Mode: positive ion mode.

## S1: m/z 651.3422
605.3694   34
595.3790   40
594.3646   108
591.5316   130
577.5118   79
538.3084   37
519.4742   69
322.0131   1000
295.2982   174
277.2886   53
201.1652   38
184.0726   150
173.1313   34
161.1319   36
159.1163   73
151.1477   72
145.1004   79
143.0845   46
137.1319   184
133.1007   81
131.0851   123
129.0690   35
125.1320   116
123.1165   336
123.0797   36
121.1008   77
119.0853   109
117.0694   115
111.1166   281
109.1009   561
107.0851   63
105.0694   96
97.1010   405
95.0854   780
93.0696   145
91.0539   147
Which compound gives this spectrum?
Best ion formula, uncertain: C34H51O12+. This spectrum alone may not be enough to confirm it. (p = 0.60). RT 53.3 min.
Peaks: 91.0539 C7H7+ | 93.0696 C7H9+ | 95.0854 C7H11+ | 97.1010 C7H13+ | 105.0694 C8H9+ | 107.0851 C8H11+ | 109.1009 C8H13+ | 111.1166 C8H15+ | 117.0694 C9H9+ | 119.0853 C9H11+ | 121.1008 C9H13+ | 123.1165 C9H15+ | 125.1320 C9H17+ | 131.0851 C10H11+ | 133.1007 C10H13+ | 137.1319 C10H17+ | 143.0845 C11H11+ | 145.1004 C11H13+ | 151.1477 C11H19+ | 159.1163 C12H15+ | 277.2886 C20H37+ | 295.2982 C20H39O+

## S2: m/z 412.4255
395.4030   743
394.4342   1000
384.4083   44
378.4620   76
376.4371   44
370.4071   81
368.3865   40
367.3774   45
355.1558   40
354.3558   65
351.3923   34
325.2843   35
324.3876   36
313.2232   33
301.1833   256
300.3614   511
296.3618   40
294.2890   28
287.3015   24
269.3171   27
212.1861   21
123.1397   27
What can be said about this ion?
Best ion formula, uncertain: C25H54N3O+. A better scan would help confirm this. Some main peaks are unassigned, so the spectrum may be mixed. RT 53.1 min.

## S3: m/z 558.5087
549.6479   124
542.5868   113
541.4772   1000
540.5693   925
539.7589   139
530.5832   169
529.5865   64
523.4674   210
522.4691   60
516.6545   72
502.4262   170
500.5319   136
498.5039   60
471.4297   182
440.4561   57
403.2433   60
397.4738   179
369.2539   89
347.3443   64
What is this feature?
Best ion formula, uncertain: C33H68NO5+. A better scan would help confirm this. RT 54.5 min.

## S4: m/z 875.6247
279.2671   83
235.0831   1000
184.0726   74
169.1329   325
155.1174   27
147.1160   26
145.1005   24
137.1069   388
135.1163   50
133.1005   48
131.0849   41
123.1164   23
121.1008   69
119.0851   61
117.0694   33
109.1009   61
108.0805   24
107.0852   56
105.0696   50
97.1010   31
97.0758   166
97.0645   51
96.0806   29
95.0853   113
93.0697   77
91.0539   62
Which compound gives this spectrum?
Low-mass fragments fit 137.1069 C8H13N2+, 121.1008 C9H13+, 119.0851 C9H11+, 109.1009 C8H13+, 107.0852 C8H11+, 97.0758 C5H9N2+, 95.0853 C7H11+, 93.0697 C7H9+, 91.0539 C7H7+. Formula: undetermined. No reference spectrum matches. RT 53.1 min.

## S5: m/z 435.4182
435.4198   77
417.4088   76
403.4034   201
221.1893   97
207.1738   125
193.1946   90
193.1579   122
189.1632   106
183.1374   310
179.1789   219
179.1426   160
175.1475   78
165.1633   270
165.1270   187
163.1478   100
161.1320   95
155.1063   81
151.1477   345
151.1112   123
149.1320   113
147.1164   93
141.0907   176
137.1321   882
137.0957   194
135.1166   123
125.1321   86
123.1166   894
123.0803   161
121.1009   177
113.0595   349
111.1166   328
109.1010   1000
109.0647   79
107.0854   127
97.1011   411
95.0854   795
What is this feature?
C29H55O2+; most likely C29H54O2 as [M+H]+. No structure assigned. (p = 0.79). RT 53.6 min.
Peaks: 95.0854 C7H11+ | 97.1011 C7H13+ | 107.0854 C8H11+ | 109.0647 C7H9O+ | 109.1010 C8H13+ | 111.1166 C8H15+ | 113.0595 C6H9O2+ | 121.1009 C9H13+ | 123.0803 C8H11O+ | 123.1166 C9H15+ | 125.1321 C9H17+ | 135.1166 C10H15+ | 137.0957 C9H13O+ | 137.1321 C10H17+ | 141.0907 C8H13O2+ | 147.1164 C11H15+ | 149.1320 C11H17+ | 151.1112 C10H15O+ | 151.1477 C11H19+ | 155.1063 C9H15O2+ | 161.1320 C12H17+ | 163.1478 C12H19+ | 165.1270 C11H17O+ | 165.1633 C12H21+ | 175.1475 C13H19+ | 179.1426 C12H19O+ | 179.1789 C13H23+ | 183.1374 C11H19O2+ | 189.1632 C14H21+ | 193.1579 C13H21O+ | 193.1946 C14H25+ | 207.1738 C14H23O+ | 221.1893 C15H25O+ | 417.4088 C29H53O+ (H2O lost) | 435.4198 precursor

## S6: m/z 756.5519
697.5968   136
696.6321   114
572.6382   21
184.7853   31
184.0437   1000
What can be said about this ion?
Best ion formula, uncertain: C42H79NO8P+. A better scan would help confirm this. RT 53.6 min.

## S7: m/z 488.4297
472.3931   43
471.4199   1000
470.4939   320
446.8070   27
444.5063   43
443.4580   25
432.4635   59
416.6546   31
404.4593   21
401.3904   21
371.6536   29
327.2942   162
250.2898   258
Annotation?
Best ion formula, uncertain: C28H58NO5+. Another ion of the same compound would help confirm this. Some main peaks are unassigned, so the spectrum may be mixed. RT 54.5 min.

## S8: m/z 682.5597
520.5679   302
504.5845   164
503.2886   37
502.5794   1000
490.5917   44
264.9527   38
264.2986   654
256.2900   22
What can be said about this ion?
The ion is C40H76NO7+. A better scan would help confirm this. Some main peaks are unassigned, so the spectrum may be mixed. RT 53.8 min.

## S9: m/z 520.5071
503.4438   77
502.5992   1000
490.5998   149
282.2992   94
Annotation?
Best ion formula, uncertain: C34H66NO2+. A better scan would help confirm this. Some main peaks are unassigned, so the spectrum may be mixed. RT 53.9 min.

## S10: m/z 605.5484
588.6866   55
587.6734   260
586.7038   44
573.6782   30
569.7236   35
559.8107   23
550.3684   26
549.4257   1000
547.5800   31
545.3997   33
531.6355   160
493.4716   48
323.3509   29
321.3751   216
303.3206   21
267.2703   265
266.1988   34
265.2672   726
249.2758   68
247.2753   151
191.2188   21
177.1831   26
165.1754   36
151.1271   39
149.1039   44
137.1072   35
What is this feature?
Best ion formula, uncertain: C39H73O4+. A better scan would help confirm this. RT 54.0 min.

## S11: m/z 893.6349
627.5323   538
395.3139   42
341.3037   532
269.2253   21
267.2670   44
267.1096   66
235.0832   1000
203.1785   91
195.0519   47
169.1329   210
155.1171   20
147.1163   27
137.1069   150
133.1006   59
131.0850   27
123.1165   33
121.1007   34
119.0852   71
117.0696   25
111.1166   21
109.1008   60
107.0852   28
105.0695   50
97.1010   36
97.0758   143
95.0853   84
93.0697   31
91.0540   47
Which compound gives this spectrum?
Low-mass fragments fit 137.1069 C8H13N2+, 133.1006 C10H13+, 119.0852 C9H11+, 109.1008 C8H13+, 105.0695 C8H9+, 97.0758 C5H9N2+, 95.0853 C7H11+. Formula: undetermined. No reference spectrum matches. RT 54.1 min.

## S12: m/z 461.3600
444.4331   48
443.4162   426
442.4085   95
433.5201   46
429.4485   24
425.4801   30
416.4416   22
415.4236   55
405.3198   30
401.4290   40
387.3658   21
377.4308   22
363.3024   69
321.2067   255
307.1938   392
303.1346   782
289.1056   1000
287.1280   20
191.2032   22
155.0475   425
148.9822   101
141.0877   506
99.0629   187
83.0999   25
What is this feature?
The ion is C29H49O4+. A better scan would help confirm this. Some main peaks are unassigned, so the spectrum may be mixed. RT 53.2 min.

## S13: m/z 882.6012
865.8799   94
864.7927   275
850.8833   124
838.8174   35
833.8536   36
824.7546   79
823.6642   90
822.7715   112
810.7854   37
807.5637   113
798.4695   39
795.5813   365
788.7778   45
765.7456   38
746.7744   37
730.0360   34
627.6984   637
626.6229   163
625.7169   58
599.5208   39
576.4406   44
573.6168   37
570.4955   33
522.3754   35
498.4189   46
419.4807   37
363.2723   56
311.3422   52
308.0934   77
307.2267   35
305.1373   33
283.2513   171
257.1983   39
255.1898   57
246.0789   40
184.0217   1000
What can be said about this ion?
Best ion formula, uncertain: C52H85NO8P+. A better scan would help confirm this. RT 54.1 min.

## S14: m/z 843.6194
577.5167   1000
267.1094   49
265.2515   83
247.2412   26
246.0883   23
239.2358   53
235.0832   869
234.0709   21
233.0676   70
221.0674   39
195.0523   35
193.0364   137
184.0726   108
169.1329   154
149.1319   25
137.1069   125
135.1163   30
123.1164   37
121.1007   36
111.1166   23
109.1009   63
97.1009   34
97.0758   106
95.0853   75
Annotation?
Low-mass fragments fit 137.1069 C8H13N2+, 109.1009 C8H13+, 97.0758 C5H9N2+, 95.0853 C7H11+. Formula: undetermined. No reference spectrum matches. RT 53.3 min.

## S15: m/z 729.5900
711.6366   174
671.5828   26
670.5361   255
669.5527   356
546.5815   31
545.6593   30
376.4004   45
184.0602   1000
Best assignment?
Best ion formula, uncertain: C41H82N2O6P+. A better scan would help confirm this. RT 53.1 min.

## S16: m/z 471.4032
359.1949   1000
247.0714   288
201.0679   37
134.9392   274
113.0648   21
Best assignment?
The ion is C28H55O5+. A better scan would help confirm this. Some main peaks are unassigned, so the spectrum may be mixed. RT 54.4 min.

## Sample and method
Species: Homo sapiens
Acquired on: LTQ Orbitrap Velos
Run details: treatment: icMERS-CoV infection; time: 0 h; material: primary lung fibroblasts; method: lipidomics LC-MS/MS, HSST3 column, positive mode
Dataset: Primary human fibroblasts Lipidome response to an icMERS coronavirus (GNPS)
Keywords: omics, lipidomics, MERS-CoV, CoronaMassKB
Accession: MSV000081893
